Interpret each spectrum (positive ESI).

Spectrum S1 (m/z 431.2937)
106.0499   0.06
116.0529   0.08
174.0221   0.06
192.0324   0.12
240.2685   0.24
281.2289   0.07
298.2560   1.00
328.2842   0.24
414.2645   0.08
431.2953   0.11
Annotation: Ranked ion formulas (unconfirmed): C22H43N2O4S+, score 0.89. The first would be C22H42N2O4S as [M+H]+. Under C22H43N2O4S+: peaks explained: 328.2842 C19H38NO3+, 298.2560 C18H36NS+, 281.2289 C18H33S+, 240.2685 C16H34N+, 192.0324 C6H10NO4S+, 174.0221 C6H8NO3S+, 116.0529 C5H10NS+, 106.0499 C3H8NO3+. RT 8.2 min.

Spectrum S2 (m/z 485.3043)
81.0699   0.10 [C6H9+]
87.0264   0.07 [C4H7S+]
95.0855   0.19 [C7H11+]
97.0108   0.08 [C5H5S+]
109.1011   0.08 [C8H13+]
266.2838   0.27 [C18H36N+]
307.2440   0.09
324.2719   1.00 [C20H38NS+]
382.2942   0.22 [C22H40NO4+]
485.3047   0.10 [C25H45N2O5S+ precursor]
Annotation: Ion C25H45N2O5S+, likely [M+H]+ of C25H44N2O5S; structure open. Confidence 0.84. RT 8.3 min.

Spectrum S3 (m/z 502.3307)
72.0444   0.15 [C3H6NO+]
74.0600   0.44 [C3H8NO+]
159.0764   0.14 [C6H11N2O3+]
160.0429   0.18 [C6H10NO2S+]
177.0869   0.45 [C6H13N2O4+]
240.2680   0.30 [C16H34N+]
281.2294   0.29 [C18H33S+]
298.2559   1.00 [C18H36NS+]
326.2515   0.21 [C19H36NOS+]
399.3036   0.54 [C22H43N2O2S+]
Annotation: Tentative composition C25H48N3O5S+. Another ion of the same compound would help confirm this. Confidence 0.81. RT 8.3 min.

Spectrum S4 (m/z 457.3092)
81.0699   0.12 [C6H9+]
95.0853   0.12 [C7H11+]
97.0107   0.11 [C5H5S+]
106.0498   0.13 [C3H8NO3+]
109.1011   0.11 [C8H13+]
266.2849   0.24 [C18H36N+]
324.2719   1.00 [C20H38NS+]
325.2748   0.06
354.2994   0.28 [C21H40NO3+]
457.3074   0.13 [C24H45N2O4S+ precursor]
Annotation: Tentative composition C24H45N2O4S+. Confidence 0.74. RT 8.4 min.

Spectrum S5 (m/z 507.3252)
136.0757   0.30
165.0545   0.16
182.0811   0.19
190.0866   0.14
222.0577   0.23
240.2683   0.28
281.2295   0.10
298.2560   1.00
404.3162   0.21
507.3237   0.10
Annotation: Ranked ion formulas (unconfirmed): C28H47N2O4S+, score 0.89. Under C28H47N2O4S+: peaks explained: 404.3162 C25H42NO3+, 298.2560 C18H36NS+, 281.2295 C18H33S+, 240.2683 C16H34N+, 222.0577 C11H12NO2S+, 190.0866 C11H12NO2+, 182.0811 C9H12NO3+, 165.0545 C9H9O3+, 136.0757 C8H10NO+. RT 8.4 min.

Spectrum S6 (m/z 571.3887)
72.0444   0.16 [C3H6NO+]
86.0965   0.50 [C5H12N+]
133.0611   0.17 [C4H9N2O3+]
172.0790   0.21 [C8H14NOS+]
240.2685   0.15 [C16H34N+]
298.2558   0.31 [C18H36NS+]
326.2512   0.20 [C19H36NOS+]
366.3196   0.05 [C23H44NS+]
411.3403   1.00 [C24H47N2OS+]
412.3444   0.11
Annotation: Tentative composition C29H55N4O5S+. Confidence 0.70. RT 8.5 min.

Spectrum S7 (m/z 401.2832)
87.0264   0.21 [C4H7S+]
112.0393   0.31 [C5H6NO2+]
130.0498   0.42 [C5H8NO3+]
162.0218   0.24 [C5H8NO3S+]
240.2684   0.72 [C16H34N+]
281.2294   0.20 [C18H33S+]
298.2552   1.00 [C18H36NS+]
298.2758   0.75
384.2558   0.20 [C21H38NO3S+ (NH3 lost)]
401.2824   0.28 [C21H41N2O3S+ precursor]
Annotation: Ion C21H41N2O3S+, likely [M+H]+ of C21H40N2O3S; structure open. Confidence 0.86. RT 8.5 min.
Ranked candidates for C21H40N2O3S [M+H]+: CCCCCCCCCCCCCCCC1NC(C(=O)NCC(=O)O)CS1 (in silico): 0.19; something else: 0.81

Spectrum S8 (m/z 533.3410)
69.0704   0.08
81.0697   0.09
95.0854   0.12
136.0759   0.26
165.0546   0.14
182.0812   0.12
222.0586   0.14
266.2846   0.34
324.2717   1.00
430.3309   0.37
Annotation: Ranked ion formulas (unconfirmed): C30H49N2O4S+, score 0.49. Low-mass fragments fit 136.0759 C8H10NO+, 95.0854 C7H11+, 81.0697 C6H9+, 69.0704 C5H9+. Possible markers: 136.0759 (tyrosine immonium). RT 8.5 min.

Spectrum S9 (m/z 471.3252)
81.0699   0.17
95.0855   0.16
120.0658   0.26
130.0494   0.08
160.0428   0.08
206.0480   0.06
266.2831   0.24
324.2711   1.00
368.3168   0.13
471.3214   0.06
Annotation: Ranked ion formulas (unconfirmed): C25H47N2O4S+, score 0.40. Low-mass fragments fit 130.0494 C5H8NO3+, 120.0658 C4H10NO3+, 95.0855 C7H11+, 81.0699 C6H9+. RT 8.6 min.

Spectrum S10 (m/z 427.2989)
81.0698   0.34 [C6H9+]
83.0855   0.17 [C6H11+]
95.0853   0.39 [C7H11+]
97.1011   0.17 [C7H13+]
109.1013   0.20 [C8H13+]
130.0499   0.17 [C5H8NO3+]
266.2835   0.61 [C18H36N+]
324.2767   0.98
324.2850   1.00
427.2999   0.43 [C23H43N2O3S+ precursor]
Annotation: Tentative composition C23H43N2O3S+. Another ion of the same compound would help confirm this. Confidence 0.61. RT 8.6 min.

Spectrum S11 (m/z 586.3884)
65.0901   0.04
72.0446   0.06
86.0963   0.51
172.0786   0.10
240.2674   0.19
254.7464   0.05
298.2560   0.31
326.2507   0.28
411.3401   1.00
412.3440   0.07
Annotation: Low-mass fragments fit 86.0963 C5H12N+, 72.0446 C3H6NO+. Possible markers: 86.0963 (leucine or isoleucine immonium). RT 8.7 min.

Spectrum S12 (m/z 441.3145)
81.0699   0.18 [C6H9+]
83.0855   0.08 [C6H11+]
95.0856   0.16 [C7H11+]
109.1012   0.16 [C8H13+]
116.0711   0.06 [C5H10NO2+]
130.0321   0.16 [C5H8NOS+]
266.2828   0.26
324.2719   1.00 [C20H38NS+]
338.3037   0.35
441.3133   0.19 [C24H45N2O3S+ precursor]
Annotation: Tentative composition C24H45N2O3S+. Confidence 0.80. RT 8.8 min.

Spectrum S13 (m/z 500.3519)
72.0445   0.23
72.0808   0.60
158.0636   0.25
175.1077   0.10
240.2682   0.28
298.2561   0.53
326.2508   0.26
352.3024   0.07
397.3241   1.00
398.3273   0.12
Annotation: Ranked ion formulas (unconfirmed): C26H50N3O4S+, score 0.13. Low-mass fragments fit 72.0808 C4H10N+, 72.0445 C3H6NO+. RT 8.9 min.

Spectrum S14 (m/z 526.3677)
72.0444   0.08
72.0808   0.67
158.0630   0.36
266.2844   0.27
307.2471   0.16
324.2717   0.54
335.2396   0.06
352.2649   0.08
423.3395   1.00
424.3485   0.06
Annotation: Low-mass fragments fit 72.0808 C4H10N+, 72.0444 C3H6NO+. RT 8.9 min.

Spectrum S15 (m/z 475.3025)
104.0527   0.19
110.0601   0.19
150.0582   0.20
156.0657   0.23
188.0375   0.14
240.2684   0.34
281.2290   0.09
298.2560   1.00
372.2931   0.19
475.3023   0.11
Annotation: Ranked ion formulas (unconfirmed): C24H47N2O3S2+, score 0.53. The first would be C24H46N2O3S2 as [M+H]+. Under C24H47N2O3S2+: main product ions: 372.2931 C21H42NO2S+, 298.2560 C18H36NS+, 281.2290 C18H33S+, 240.2684 C16H34N+, 188.0375 C7H10NO3S+, 156.0657 C7H10NO3+, 150.0582 C5H12NO2S+, 110.0601 C6H8NO+, 104.0527 C4H10NS+. RT 9.0 min.

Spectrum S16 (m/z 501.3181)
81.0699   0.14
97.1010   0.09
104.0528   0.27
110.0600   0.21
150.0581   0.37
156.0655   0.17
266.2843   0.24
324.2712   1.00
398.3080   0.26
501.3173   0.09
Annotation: Ranked ion formulas (unconfirmed): C26H49N2O3S2+, score 0.19. Low-mass fragments fit 156.0655 C7H10NO3+, 110.0600 C6H8NO+, 97.1010 C7H13+, 81.0699 C6H9+. RT 9.1 min.

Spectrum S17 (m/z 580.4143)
70.0653   1.00 [C4H8N+]
88.9172   0.04
98.0597   0.05 [C5H8NO+]
105.9438   0.03
156.0476   0.15 [C7H10NOS+]
229.1547   0.82 [C11H21N2O3+]
305.3712   0.03
324.2722   0.20 [C20H38NS+]
333.3477   0.03
421.3247   0.24 [C25H45N2OS+]
Annotation: Tentative composition C32H58N3O4S+. Confidence 0.74. RT 9.2 min.

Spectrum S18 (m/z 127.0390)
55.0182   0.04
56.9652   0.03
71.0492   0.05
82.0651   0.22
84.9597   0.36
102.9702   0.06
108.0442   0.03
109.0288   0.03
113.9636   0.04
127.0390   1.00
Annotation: Tentative composition C6H7O3+. RT 13.5 min.

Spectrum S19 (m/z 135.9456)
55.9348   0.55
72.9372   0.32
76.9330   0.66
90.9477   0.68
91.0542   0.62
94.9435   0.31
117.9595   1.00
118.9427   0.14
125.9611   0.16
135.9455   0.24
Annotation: Likely inorganic or metal-containing ion. Confidence 0.80. RT 14.2 min.

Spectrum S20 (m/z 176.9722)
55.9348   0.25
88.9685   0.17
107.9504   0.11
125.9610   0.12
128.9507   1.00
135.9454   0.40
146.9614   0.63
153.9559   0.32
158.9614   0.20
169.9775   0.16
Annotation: Likely inorganic or metal-containing ion. Confidence 0.80. RT 15.0 min.

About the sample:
Source given for the study: Mammalia
Instrument: Q Exactive
Sample: extract: 50% methanol; material: in vitro digested food; method: LC-MS/MS, Q Exactive, DDA
Study: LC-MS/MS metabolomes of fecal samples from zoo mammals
Keywords: Feces
Accession: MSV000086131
